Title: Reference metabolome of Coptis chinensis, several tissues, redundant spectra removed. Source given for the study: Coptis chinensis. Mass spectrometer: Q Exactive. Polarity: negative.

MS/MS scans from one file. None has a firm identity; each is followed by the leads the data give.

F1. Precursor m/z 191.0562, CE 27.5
- 191.056	100% (C7H11O6- precursor)
- 173.045	2% (C7H9O5-)
- 129.019	1% (C5H5O4-)
- 127.040	3% (C6H7O3-)
- 111.045	2% (C6H7O2-)
- 111.009	17% (C5H3O3-)
- 109.030	1%
- 93.035	4% (C6H5O-)
- 87.009	10% (C3H3O3-)
- 85.030	13% (C4H5O2-)
- 71.014	1% (C3H3O2-)
- 67.019	1%
- 59.014	2% (C2H3O2-)
- 57.034	1% (C3H5O-)
Result: [M-H]- of C7H12O6; best candidate, uncertain: Quinic acid, O=C(O)C1(O)CC(O)C(O)C(O)C1. This spectrum alone may not be enough to confirm it. (p = 0.55).
Possible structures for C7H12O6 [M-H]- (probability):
  Quinic acid, O=C(O)C1(O)CC(O)C(O)C(O)C1, p=0.55
  something else, p=0.45

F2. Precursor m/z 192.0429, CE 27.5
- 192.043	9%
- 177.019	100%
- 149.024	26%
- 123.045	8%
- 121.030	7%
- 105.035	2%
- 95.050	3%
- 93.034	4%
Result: Formula candidates: C6H11NO4P- (100% of fragment height); C7H11ClNO3- (100% of fragment height). The first would be C6H12NO4P as [M-H]-.

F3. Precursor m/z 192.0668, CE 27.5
- 192.068	81% (C10H10NO3- precursor)
- 148.077	11% (C9H10NO-)
- 147.045	33% (C9H7O2-)
- 112.012	2%
- 91.055	100% (C7H7- (*Cc1ccccc1))
Result: [M-H]- of C10H11NO3, probably N-Formyl-phenylalanine, O=CNC(Cc1ccccc1)C(=O)O. (p = 0.78).
Possible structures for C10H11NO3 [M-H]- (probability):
  N-Formyl-phenylalanine, O=CNC(Cc1ccccc1)C(=O)O, p=0.78
  something else, p=0.22

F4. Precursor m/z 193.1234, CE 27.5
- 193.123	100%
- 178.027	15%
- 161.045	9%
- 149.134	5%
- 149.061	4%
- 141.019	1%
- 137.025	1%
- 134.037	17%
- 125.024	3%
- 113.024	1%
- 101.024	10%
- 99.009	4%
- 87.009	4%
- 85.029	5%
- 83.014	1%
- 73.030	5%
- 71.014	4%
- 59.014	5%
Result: The ion is C12H17O2-.

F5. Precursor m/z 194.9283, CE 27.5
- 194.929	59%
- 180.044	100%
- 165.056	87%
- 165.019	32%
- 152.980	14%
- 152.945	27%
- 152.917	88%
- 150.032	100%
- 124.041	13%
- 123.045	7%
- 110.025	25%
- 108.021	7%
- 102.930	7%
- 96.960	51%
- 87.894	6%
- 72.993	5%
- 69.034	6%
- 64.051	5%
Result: Possibly a dimer of the ion at 96.960. Losses from the precursor: C2H2O to 152.917.

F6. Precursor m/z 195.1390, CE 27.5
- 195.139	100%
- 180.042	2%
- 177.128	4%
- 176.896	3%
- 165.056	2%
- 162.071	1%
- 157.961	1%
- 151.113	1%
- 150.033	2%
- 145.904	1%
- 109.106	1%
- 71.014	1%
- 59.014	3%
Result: The ion is C12H19O2-.

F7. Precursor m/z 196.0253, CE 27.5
- 196.025	34% (C8H6NO5- precursor)
- 181.002	100%
- 153.019	10% (C7H5O4-)
- 135.009	12%
- 125.025	2%
- 109.030	2%
Result: [M-H]- of C8H7NO5, probably 5-Nitrovanillin, COc1cc(C=O)cc([N+](=O)[O-])c1O. (p = 0.75).
Possible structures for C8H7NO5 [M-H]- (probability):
  5-Nitrovanillin, COc1cc(C=O)cc([N+](=O)[O-])c1O, p=0.75
  something else, p=0.25

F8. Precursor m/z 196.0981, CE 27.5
- 196.098	100% (C10H14NO3- precursor)
- 152.108	8% (C9H14NO-)
- 144.006	23%
- 139.027	2%
- 134.106	3%
- 129.019	3%
- 124.004	5%
- 113.024	21% (C5H5O3-)
- 112.017	76% (C5H4O3-•)
- 111.009	3% (C5H3O3-)
- 108.045	5% (C6H6NO-)
Result: Ion formula probably C10H14NO3-. (p = 0.81)

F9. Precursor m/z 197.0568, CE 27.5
- 197.057	46% (C8H9N2O4- precursor)
- 182.059	100%
- 182.024	6%
- 179.035	31%
- 153.067	31% (C7H9N2O2-)
- 152.048	8%
- 151.040	5%
- 137.024	23% (C7H5O3-)
- 135.056	22% (C7H7N2O-)
- 135.045	49%
- 134.037	11%
- 123.045	40% (C7H7O2-)
- 114.020	19% (C4H4NO3-)
- 109.041	23% (C5H5N2O-)
- 82.030	59% (C4H4NO-)
- 78.959	5%
- 72.993	48% (C2HO3-)
- 70.030	42% (C3H4NO-)
Result: Likely formula C8H10N2O4 ([M-H]-, ion C8H9N2O4-). (p = 0.83).
Possible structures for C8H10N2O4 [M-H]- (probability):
  2,2-bis(prop-2-enoylamino)acetic acid, C=CC(=O)NC(NC(=O)C=C)C(=O)O, p=0.20
  Clavaminic acid, NCC=C1OC2CC(=O)N2C1C(=O)O, p=0.12
  something else, p=0.68

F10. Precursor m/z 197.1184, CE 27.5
- 197.118	100% (C11H17O3- precursor)
- 182.058	4%
- 182.022	11%
- 179.107	2% (C11H15O2-)
- 179.035	4%
- 169.124	2% (C10H17O2-)
- 166.999	4%
- 153.128	8% (C10H17O-)
- 153.056	1% (C8H9O3-)
- 151.112	1% (C10H15O-)
- 138.033	1%
- 135.045	5% (C8H7O2-)
- 123.045	4% (C7H7O2-)
- 123.010	2%
- 121.030	1%
- 97.066	1% (C6H9O-)
- 72.993	7% (C2HO3-)
- 71.050	2% (C4H7O-)
Result: The ion is C11H17O3-. (p = 0.98)

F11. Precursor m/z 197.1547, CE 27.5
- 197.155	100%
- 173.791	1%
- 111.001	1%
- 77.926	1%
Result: The ion is C12H21O2-.

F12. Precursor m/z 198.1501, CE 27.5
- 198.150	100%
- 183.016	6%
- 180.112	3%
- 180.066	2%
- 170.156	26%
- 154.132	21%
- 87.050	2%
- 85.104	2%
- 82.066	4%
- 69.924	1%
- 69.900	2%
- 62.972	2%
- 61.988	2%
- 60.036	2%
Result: Ion formula probably C11H20NO2-.

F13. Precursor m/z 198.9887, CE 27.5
- 198.989	4% (C7H3O7- precursor)
- 154.999	65%
- 136.988	43%
- 111.009	5% (C5H3O3-)
- 108.993	6%
- 83.014	4%
- 65.003	100% (C4HO-)
Result: [M-H]- of C7H4O7; best candidate, uncertain: Meconic acid, O=C(O)c1cc(=O)c(O)c(C(=O)O)o1. Class: Pyrans. (p = 0.57).
Possible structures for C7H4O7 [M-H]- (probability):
  Meconic acid, O=C(O)c1cc(=O)c(O)c(C(=O)O)o1, p=0.57
  something else, p=0.43

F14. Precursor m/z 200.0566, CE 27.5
- 200.057	5% (C8H10NO5- precursor)
- 128.035	100% (C5H6NO3-)
- 84.045	2%
Result: Likely formula C8H11NO5 ([M-H]-, ion C8H10NO5-). Class: Carboxylic acids and derivatives. (p = 0.78).
Possible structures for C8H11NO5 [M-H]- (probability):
  1-(2-carboxyethyl)-5-oxopyrrolidine-2-carboxylic acid, O=C(O)CCN1C(=O)CCC1C(=O)O, p=0.44
  1-(1-carboxyethyl)-5-oxopyrrolidine-2-carboxylic acid, CC(C(=O)O)N1C(=O)CCC1C(=O)O, p=0.07
  something else, p=0.49

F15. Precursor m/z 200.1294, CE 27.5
- 200.129	100% (C10H18NO3- precursor)
- 183.103	28% (C10H15O3-)
- 182.119	3% (C10H16NO2-)
- 156.139	4% (C9H18NO-)
- 139.113	60% (C9H15O-)
- 111.082	2%
Result: [M-H]- of C10H19NO3; best candidate, uncertain: 10-amino-10-oxodecanoic acid, NC(=O)CCCCCCCCC(=O)O. (p = 0.68).
Possible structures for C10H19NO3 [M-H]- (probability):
  10-amino-10-oxodecanoic acid, NC(=O)CCCCCCCCC(=O)O, p=0.68
  something else, p=0.32

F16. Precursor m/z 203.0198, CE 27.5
- 203.020	100% (C7H7O7- precursor)
- 141.019	29% (C6H5O4-)
- 129.019	5% (C5H5O4-)
- 115.004	8% (C4H3O4-)
- 111.009	4%
- 99.009	2%
- 97.029	97% (C5H5O2-)
- 95.014	4% (C5H3O2-)
- 87.009	9% (C3H3O3-)
- 85.029	5% (C4H5O2-)
- 79.019	6% (C5H3O-)
- 75.009	2%
- 72.993	8% (C2HO3-)
- 71.014	27% (C3H3O2-)
- 69.035	46% (C4H5O-)
Result: [M-H]- of C7H8O7; best candidate, uncertain: Daucic acid, O=C(O)C1=CC(O)C(O)C(C(=O)O)O1. (p = 0.62).
Possible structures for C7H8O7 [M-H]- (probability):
  Daucic acid, O=C(O)C1=CC(O)C(O)C(C(=O)O)O1, p=0.62
  O=C(O)CC(O)C1OC(=O)C(O)=C1O, p=0.04
  something else, p=0.34

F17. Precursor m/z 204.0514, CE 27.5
- 204.049	6% (C7H10NO6- precursor)
- 186.041	22% (C7H8NO5-)
- 168.030	90% (C7H6NO4-)
- 144.031	8% (C5H6NO4-)
- 142.051	16% (C6H8NO3-)
- 124.040	19% (C6H6NO2-)
- 116.043	5%
- 115.040	3%
- 115.004	4% (C4H3O4-)
- 114.020	4%
- 109.017	11% (C5H3NO2-•)
- 100.040	22% (C4H6NO2-)
- 99.009	4%
- 98.061	20% (C5H8NO-)
- 96.045	5% (C5H6NO-)
- 96.009	11% (C4H2NO2-)
- 88.040	100% (C3H6NO2-)
- 71.014	13% (C3H3O2-)
Result: [M-H]- of C7H11NO6; best candidate, uncertain: 4-[[(1S)-1-carboxyethyl]amino]-3-hydroxy-4-oxobutanoic acid, CC(NC(=O)C(O)CC(=O)O)C(=O)O. Class: Carboxylic acids and derivatives. (p = 0.60).
Possible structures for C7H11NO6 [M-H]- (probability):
  4-[[(1S)-1-carboxyethyl]amino]-3-hydroxy-4-oxobutanoic acid, CC(NC(=O)C(O)CC(=O)O)C(=O)O, p=0.60
  4-(1-carboxyethylamino)-2-hydroxy-4-oxobutanoic acid, CC(NC(=O)CC(O)C(=O)O)C(=O)O, p=0.03
  something else, p=0.37

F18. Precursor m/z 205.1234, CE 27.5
- 205.123	100% (C13H17O2- precursor)
- 203.108	12%
- 190.100	1%
- 190.027	1%
- 189.093	5% (C12H13O2-)
- 188.085	2%
- 187.113	2% (C13H15O-)
- 177.129	9% (C12H17O-)
- 175.112	1% (C12H15O-)
- 149.060	1% (C9H9O2-)
- 127.040	1%
- 111.081	1% (C7H11O-)
- 85.029	2% (C4H5O2-)
Result: The ion is C13H17O2-. (p = 1.00)

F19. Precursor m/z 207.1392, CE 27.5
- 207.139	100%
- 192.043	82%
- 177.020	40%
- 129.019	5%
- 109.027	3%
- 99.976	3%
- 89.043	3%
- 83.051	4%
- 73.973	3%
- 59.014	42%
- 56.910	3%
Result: Ion formula probably C13H19O2-.

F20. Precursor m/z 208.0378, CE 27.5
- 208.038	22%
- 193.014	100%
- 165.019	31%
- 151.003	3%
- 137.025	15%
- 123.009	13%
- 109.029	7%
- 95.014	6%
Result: Formula candidates: C6H11NO5P- (94% of fragment height). The first would be C6H12NO5P as [M-H]-. If C6H11NO5P-: main product ions: 109.029 C6H5O2-, 95.014 C5H3O2-.

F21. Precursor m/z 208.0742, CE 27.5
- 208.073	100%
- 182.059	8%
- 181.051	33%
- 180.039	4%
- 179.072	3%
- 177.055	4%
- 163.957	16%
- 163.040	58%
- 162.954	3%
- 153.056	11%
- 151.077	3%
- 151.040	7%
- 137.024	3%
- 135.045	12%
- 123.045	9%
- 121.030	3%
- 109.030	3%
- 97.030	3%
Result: Small ions: 97.030 C5H5O2-. Formula candidates: C7H15NO4P- (80% of fragment height). The first would be C7H16NO4P as [M-H]-.

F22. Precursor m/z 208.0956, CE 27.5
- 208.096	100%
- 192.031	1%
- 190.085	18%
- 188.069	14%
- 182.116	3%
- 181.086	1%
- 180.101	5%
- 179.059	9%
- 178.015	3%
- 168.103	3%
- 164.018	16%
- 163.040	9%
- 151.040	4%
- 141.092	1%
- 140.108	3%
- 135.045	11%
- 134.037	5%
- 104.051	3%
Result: Losses from the precursor: H2O to 190.085, CO to 180.101. Small ions: 141.092 C8H13O2-, 140.108 C8H14NO-.

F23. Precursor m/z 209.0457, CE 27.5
- 209.046	52% (C10H9O5- precursor)
- 194.022	44% (C9H6O5-•)
- 183.066	8%
- 165.056	12% (C9H9O3-)
- 165.019	23% (C8H5O4-)
- 150.032	100% (C8H6O3-•)
- 137.024	4% (C7H5O3-)
- 136.991	3%
- 122.037	4%
- 121.030	26% (C7H5O2-)
- 109.029	10% (C6H5O2-)
- 108.022	4%
- 93.034	5% (C6H5O-)
- 91.019	4%
- 83.014	3%
- 80.965	4%
- 74.991	5%
Result: Tentatively Hydroxyferulic acid, COc1cc(C=CC(=O)O)cc(O)c1O or a related isomer (C10H10O5, [M-H]-). (p = 0.60).
Possible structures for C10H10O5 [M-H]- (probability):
  Hydroxyferulic acid, COc1cc(C=CC(=O)O)cc(O)c1O, p=0.44
  2-(3,4-dihydroxy-5-methoxyphenyl)prop-2-enoic acid, C=C(C(=O)O)c1cc(O)c(O)c(OC)c1, p=0.06
  2,4-dihydroxy-5-methoxy-cinnamic acid, COc1cc(C=CC(=O)O)c(O)cc1O, p=0.04
  3-acetyl-4-hydroxy-5-methoxybenzoic acid, COc1cc(C(=O)O)cc(C(C)=O)c1O, p=0.04
  something else, p=0.42

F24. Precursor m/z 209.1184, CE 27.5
- 209.118	100% (C12H17O3- precursor)
- 165.128	1% (C11H17O-)
- 121.029	8% (C7H5O2-)
- 59.014	1% (C2H3O2-)
Result: Ion formula probably C12H17O3-. This spectrum alone may not be enough to confirm it. (p = 0.82)

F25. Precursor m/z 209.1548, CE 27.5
- 209.155	100% (C13H21O2- precursor)
- 194.059	2%
- 194.022	2%
- 191.108	8%
- 191.036	2%
- 181.124	2% (C11H17O2-)
- 179.035	1%
- 165.128	8% (C11H17O-)
- 163.113	12% (C11H15O-)
- 125.097	16% (C8H13O-)
- 121.029	33%
- 95.050	1%
- 83.050	5% (C5H7O-)
- 83.014	17% (C4H3O2-)
- 81.035	2% (C5H5O-)
- 59.014	5% (C2H3O2-)
- 57.035	2% (C3H5O-)
- 55.019	1%
Result: The ion is C13H21O2-. (p = 1.00)
